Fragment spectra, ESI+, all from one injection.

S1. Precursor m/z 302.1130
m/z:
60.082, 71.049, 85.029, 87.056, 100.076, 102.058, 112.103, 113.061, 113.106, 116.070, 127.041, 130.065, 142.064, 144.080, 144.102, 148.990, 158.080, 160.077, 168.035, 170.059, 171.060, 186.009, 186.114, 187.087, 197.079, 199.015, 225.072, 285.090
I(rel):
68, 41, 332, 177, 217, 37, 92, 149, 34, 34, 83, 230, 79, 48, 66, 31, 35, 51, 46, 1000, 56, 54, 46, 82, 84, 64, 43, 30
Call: Best ion formula, uncertain: C15H16N3O4+.
Assigned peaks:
60.082: C3H10N+
71.049: C4H7O+
85.029: C4H5O2+
87.056: C3H7N2O+
100.076: C5H10NO+
113.061: C6H9O2+
130.065: C9H8N+
142.064: C10H8N+
144.080: C10H10N+
170.059: C11H8NO+
187.087: C11H11N2O+

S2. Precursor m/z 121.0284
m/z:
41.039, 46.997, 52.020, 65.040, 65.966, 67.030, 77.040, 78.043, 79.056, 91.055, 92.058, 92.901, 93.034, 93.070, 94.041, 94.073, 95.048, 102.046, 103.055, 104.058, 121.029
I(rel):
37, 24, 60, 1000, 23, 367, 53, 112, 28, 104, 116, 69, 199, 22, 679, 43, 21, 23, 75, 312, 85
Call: The ion is C7H5O2+.

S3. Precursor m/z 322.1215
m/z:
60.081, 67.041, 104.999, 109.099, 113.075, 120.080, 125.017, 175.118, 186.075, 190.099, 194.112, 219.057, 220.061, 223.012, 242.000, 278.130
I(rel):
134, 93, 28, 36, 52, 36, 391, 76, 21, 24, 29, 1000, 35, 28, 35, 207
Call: Fragments with one fitting formula: 60.081 C3H10N+. Formula candidates: C15H20N3O3S+ (64% of fragment height).

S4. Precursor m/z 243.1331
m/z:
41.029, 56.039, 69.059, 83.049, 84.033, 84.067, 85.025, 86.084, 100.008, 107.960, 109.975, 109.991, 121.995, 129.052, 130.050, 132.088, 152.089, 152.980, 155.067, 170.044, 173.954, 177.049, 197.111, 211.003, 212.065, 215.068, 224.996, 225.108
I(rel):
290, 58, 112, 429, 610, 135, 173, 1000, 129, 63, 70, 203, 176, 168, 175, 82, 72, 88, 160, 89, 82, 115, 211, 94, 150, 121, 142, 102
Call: Fragments with one fitting formula: 130.050 C5H8NO3+. Formula candidates: C11H19N2O4+ (31% of fragment height).

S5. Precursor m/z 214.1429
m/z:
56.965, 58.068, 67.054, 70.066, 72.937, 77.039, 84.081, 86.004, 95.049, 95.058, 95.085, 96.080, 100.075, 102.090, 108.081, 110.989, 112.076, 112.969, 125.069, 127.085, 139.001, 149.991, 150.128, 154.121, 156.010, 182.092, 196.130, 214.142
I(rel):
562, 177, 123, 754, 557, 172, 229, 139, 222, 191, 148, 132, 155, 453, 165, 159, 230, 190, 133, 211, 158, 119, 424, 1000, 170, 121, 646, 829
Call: C11H20NO3+; most likely C11H19NO3 as [M+H]+. No structure assigned.

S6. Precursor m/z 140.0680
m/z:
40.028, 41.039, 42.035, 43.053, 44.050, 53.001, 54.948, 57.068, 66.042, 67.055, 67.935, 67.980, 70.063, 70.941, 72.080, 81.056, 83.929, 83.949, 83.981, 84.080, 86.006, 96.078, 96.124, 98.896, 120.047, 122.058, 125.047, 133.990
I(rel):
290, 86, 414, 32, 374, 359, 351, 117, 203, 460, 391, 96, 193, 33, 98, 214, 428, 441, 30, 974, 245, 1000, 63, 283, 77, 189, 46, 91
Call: Best ion formula, uncertain: C5H11NNaO2+. The call may need more than this one scan.
Assigned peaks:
41.039: C3H5+ (C2H6NNaO2 lost)
42.035: C2H4N+ (C3H7NaO2 lost)
44.050: C2H6N+ (C3H5NaO2 lost)
67.055: C5H7+ (H4NNaO2 lost)
72.080: C4H10N+ (CHNaO2 lost)
96.078: C4H11NNa+ (CO2 lost)
122.058: C5H9NNaO+ (H2O lost)

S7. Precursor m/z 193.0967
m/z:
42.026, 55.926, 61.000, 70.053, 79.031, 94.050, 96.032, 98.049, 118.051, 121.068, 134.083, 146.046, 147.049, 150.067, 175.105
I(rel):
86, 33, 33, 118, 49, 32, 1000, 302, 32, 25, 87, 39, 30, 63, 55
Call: Best ion formula, uncertain: C10H13N2O2+.

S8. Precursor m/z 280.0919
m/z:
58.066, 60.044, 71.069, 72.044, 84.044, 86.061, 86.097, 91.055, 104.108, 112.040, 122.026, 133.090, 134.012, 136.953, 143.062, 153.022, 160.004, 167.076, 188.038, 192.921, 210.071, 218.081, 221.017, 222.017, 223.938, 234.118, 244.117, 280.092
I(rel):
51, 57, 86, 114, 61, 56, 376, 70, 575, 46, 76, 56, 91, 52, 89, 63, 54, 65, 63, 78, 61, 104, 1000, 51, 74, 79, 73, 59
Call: Tentatively Glycero-3-phosphocholine, C[N+](C)(C)CCOP(=O)([O-])OCC(O)CO (C8H20NO6P, [M+Na]+). Likely class: Glycerophospholipids.
Assigned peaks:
58.066: C3H8N+
60.044: C2H6NO+
72.044: C3H6NO+
84.044: C4H6NO+
86.061: C4H8NO+
86.097: C5H12N+
91.055: C7H7+
104.108: C5H14NO+
112.040: C5H6NO2+
221.017: C5H11NaO6P+ (C3H9N lost)
280.092: precursor
Structure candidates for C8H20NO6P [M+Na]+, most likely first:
Glycero-3-phosphocholine, C[N+](C)(C)CCOP(=O)([O-])OCC(O)CO (0.62)
beta-glycerylphosphocholine, C[N+](C)(C)CCOP(=O)([O-])OC(CO)CO (0.12)
other (0.26)

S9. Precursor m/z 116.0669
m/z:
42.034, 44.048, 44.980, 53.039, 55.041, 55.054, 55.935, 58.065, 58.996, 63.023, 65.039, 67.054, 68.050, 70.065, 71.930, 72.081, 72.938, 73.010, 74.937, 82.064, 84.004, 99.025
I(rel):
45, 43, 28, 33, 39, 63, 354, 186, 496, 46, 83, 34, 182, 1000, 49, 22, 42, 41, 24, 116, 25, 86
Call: Fragments with one fitting formula: 55.054 C4H7+.

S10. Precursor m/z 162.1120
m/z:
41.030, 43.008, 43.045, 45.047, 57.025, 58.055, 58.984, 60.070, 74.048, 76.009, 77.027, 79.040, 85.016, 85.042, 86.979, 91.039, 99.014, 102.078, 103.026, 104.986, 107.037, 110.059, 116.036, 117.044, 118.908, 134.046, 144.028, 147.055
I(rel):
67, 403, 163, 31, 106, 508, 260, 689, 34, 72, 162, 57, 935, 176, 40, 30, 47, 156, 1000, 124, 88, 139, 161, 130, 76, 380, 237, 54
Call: Best ion formula, uncertain: C7H16NO3+. Much of the strong signal is not assigned to this ion.

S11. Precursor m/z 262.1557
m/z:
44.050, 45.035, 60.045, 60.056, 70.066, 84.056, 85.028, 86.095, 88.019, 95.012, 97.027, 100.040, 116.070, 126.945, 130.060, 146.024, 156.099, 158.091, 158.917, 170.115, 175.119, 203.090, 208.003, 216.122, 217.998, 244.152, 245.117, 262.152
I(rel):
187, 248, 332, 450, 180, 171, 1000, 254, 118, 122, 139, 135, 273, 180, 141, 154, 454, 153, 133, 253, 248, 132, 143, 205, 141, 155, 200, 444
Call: Fragments with one fitting formula: 116.070 C5H10NO2+, 100.040 C4H6NO2+, 86.095 C5H12N+, 85.028 C4H5O2+, 70.066 C4H8N+, 60.045 C2H6NO+, 45.035 C2H5O+, 44.050 C2H6N+. Commonly read as 86.095 (leucine or isoleucine immonium), 70.066 (proline immonium), though other structures fit.

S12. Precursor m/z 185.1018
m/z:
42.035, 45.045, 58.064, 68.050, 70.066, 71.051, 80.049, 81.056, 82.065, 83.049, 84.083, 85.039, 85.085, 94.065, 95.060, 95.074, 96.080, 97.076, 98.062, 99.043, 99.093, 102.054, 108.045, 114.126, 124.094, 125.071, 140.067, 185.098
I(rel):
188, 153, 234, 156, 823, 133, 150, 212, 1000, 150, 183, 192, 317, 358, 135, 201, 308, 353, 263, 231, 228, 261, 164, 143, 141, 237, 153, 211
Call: Fragments with one fitting formula: 125.071 C6H9N2O+, 102.054 C4H8NO2+, 97.076 C5H9N2+, 95.060 C5H7N2+, 85.039 C3H5N2O+, 82.065 C5H8N+, 68.050 C4H6N+, 58.064 C3H8N+.

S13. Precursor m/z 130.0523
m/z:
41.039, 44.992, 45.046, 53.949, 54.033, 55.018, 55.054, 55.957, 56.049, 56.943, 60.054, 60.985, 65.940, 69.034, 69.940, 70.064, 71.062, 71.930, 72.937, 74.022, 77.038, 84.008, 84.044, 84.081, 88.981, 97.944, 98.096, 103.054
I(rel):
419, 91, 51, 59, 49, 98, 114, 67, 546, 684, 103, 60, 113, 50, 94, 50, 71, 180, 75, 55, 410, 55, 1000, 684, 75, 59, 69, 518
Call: Fragments with one fitting formula: 41.039 C3H5+.

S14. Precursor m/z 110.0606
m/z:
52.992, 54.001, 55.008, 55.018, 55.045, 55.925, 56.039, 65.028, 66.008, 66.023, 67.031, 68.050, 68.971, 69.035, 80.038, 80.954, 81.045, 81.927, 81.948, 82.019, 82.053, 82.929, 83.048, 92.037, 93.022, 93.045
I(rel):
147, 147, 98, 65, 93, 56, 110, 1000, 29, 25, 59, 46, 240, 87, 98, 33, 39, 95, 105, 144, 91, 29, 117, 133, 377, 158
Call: Best ion formula, uncertain: C6H8NO+. The call may need more than this one scan. Much of the strong signal is not assigned to this ion.

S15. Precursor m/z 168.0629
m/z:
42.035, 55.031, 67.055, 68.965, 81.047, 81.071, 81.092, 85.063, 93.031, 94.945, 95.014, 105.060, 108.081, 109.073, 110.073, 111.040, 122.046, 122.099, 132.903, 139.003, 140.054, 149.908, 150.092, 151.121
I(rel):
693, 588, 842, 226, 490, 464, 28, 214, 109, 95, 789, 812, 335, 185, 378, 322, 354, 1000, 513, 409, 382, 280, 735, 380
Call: Neutral losses: C2H5NO2 to 93.031. Fragments with one fitting formula: 67.055 C5H7+, 42.035 C2H4N+.

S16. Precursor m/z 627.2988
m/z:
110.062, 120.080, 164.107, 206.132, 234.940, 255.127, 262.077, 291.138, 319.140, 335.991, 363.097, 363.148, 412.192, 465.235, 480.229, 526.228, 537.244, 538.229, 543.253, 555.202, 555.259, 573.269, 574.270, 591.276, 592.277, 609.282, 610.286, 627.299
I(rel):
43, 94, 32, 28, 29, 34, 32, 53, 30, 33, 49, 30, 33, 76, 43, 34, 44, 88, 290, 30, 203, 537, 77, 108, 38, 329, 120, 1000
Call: Neutral losses: 2 H2O to 591.276, 3 H2O to 573.269.

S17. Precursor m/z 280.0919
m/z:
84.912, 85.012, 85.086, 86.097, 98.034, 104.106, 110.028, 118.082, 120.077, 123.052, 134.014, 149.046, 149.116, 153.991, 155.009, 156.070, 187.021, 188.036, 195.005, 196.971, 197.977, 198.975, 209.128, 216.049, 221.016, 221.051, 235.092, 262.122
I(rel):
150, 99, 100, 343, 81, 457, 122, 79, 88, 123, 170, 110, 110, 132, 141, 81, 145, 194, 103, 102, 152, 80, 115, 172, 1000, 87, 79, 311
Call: Tentatively Glycero-3-phosphocholine, C[N+](C)(C)CCOP(=O)([O-])OCC(O)CO (C8H20NO6P, [M+Na]+).
Assigned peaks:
86.097: C5H12N+
104.106: C5H14NO+
149.116: C7H17O3+
221.016: C5H11NaO6P+ (C3H9N lost)
Structure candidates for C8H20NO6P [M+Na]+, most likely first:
Glycero-3-phosphocholine, C[N+](C)(C)CCOP(=O)([O-])OCC(O)CO (0.62)
beta-glycerylphosphocholine, C[N+](C)(C)CCOP(=O)([O-])OC(CO)CO (0.21)
other (0.17)

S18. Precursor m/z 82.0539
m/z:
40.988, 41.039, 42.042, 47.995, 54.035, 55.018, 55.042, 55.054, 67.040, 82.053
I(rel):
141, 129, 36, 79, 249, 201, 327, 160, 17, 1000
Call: Neutral losses: HCN to 55.042. Fragments with one fitting formula: 54.035 C3H4N+, 41.039 C3H5+.

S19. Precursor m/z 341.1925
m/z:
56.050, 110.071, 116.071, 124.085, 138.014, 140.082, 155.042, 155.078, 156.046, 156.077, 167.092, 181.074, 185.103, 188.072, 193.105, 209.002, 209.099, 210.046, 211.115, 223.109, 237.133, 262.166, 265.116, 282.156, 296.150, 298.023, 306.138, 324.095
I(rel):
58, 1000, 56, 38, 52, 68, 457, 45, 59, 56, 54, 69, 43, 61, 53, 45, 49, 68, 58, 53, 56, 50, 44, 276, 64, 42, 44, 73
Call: Best ion formula, uncertain: C14H25N6O4+.
Assigned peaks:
56.050: C3H6N+
110.071: C5H8N3+
116.071: C5H10NO2+
140.082: C6H10N3O+
156.077: C6H10N3O2+
167.092: C7H11N4O+
185.103: C7H13N4O2+
188.072: C11H10NO2+
223.109: C11H15N2O3+
237.133: C11H17N4O2+
262.166: C13H20N5O+ (CH5NO3 lost)
282.156: C12H20N5O3+ (C2H5NO lost)

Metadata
Source: Homo sapiens
Acquired on: 6545 Q-TOF LC/MS
Project: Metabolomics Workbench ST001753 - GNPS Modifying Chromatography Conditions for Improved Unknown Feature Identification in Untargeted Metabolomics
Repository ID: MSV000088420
